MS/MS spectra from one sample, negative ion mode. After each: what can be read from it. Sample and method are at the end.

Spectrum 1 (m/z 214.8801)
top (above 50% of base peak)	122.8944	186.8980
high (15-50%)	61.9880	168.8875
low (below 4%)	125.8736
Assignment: Likely inorganic or metal-containing ion. Estimated probability 0.80.

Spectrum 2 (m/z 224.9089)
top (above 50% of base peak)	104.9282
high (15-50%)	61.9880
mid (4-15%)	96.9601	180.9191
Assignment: Likely inorganic or metal-containing ion. Estimated probability 0.80.

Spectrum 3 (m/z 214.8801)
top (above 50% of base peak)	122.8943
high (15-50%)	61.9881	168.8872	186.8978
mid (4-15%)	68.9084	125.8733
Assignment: Likely inorganic or metal-containing ion. Estimated probability 0.80.

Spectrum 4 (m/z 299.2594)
top (above 50% of base peak)	59.0134 [C2H3O2-]
high (15-50%)	68.9208	75.0086 [C2H3O3-]
mid (4-15%)	70.0188	70.0369	187.9414	241.2177 [C15H29O2-]	299.2594 [C18H35O3- precursor]
Assignment: C18H35O3-; most likely C18H36O3 as [M-H]-. No structure assigned. Estimated probability 0.90.
Ranked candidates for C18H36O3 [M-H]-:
  3-hydroxyoctadecanoate, CCCCCCCCCCCCCCCC(O)CC(=O)O, p=0.20
  other, p=0.80

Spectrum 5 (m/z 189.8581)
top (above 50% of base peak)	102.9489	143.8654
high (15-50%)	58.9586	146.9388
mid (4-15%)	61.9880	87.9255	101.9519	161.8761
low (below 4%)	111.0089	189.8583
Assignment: Likely inorganic or metal-containing ion. Estimated probability 0.80.

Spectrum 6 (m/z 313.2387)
top (above 50% of base peak)	251.2384 [C17H31O-]
mid (4-15%)	69.9046	87.0088 [C3H3O3-]
low (below 4%)	185.0083	251.2640	313.2389 [C18H33O4- precursor]
Assignment: C18H33O4-; most likely C18H34O4 as [M-H]-. No structure assigned. Estimated probability 0.83.
Ranked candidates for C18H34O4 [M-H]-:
  Octadecanedioic acid, O=C(O)CCCCCCCCCCCCCCCCC(=O)O, p=0.13
  other, p=0.87

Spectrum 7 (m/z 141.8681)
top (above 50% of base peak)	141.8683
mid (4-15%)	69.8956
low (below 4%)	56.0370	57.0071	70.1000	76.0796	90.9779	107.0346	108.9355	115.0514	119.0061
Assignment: Not annotated.

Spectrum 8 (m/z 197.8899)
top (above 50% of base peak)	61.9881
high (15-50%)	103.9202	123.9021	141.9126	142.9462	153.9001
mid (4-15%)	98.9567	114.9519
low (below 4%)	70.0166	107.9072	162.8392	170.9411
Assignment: Likely inorganic or metal-containing ion. Estimated probability 0.80.

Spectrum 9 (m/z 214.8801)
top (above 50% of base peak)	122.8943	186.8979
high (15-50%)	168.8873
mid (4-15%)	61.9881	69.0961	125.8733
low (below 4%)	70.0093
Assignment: Likely inorganic or metal-containing ion. Estimated probability 0.80.

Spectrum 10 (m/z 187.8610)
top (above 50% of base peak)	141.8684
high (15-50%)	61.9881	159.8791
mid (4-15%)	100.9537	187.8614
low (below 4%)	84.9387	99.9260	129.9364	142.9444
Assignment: Likely inorganic or metal-containing ion. Estimated probability 0.80.

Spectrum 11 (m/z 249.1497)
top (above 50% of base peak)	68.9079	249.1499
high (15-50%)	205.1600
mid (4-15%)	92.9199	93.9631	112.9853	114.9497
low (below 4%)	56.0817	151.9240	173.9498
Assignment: Tentative composition C15H21O3-.

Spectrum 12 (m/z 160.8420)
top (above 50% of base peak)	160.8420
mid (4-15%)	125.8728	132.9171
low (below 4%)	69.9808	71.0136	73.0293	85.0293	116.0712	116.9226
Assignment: Not annotated.

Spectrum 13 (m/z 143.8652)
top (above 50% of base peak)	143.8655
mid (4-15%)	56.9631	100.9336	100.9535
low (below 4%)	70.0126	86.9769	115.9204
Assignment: Likely inorganic or metal-containing ion. Estimated probability 0.65.

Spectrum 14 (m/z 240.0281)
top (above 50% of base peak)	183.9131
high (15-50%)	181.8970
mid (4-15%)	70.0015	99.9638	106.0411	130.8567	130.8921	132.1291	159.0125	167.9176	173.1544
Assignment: Likely inorganic or metal-containing ion. Estimated probability 0.65.

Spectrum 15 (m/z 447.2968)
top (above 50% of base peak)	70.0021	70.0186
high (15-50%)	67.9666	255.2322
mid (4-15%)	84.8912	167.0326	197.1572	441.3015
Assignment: Tentative composition C23H43O8-.
